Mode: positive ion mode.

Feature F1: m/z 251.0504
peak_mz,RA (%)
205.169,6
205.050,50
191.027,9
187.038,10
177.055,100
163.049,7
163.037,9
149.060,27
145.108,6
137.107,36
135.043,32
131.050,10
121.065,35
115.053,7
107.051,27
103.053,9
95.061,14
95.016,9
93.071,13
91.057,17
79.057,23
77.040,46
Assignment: Small ions: 95.061 C5H7N2+, 93.071 C7H9+. Elutes at 10.1 min.

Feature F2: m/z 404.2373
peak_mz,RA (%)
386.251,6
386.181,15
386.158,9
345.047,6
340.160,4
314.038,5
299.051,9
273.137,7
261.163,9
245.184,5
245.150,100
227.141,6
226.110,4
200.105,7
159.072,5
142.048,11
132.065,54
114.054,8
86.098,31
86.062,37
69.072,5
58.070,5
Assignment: Small ions: 132.065 C5H10NO3+, 86.098 C5H12N+. Elutes at 10.1 min.

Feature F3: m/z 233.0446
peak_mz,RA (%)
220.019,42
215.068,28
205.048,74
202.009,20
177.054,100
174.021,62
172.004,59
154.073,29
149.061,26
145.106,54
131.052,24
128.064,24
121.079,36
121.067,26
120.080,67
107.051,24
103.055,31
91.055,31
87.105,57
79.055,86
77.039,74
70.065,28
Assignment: Small ions: 103.055 C8H7+, 91.055 C7H7+, 79.055 C6H7+, 77.039 C6H5+, 70.065 C4H8N+. Elutes at 10.1 min.

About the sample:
Source given for the study: vinegar
Mass spectrometer: Agilent 5977B,  TripleTOF5600
Sample: material: commercial vinegar
Project: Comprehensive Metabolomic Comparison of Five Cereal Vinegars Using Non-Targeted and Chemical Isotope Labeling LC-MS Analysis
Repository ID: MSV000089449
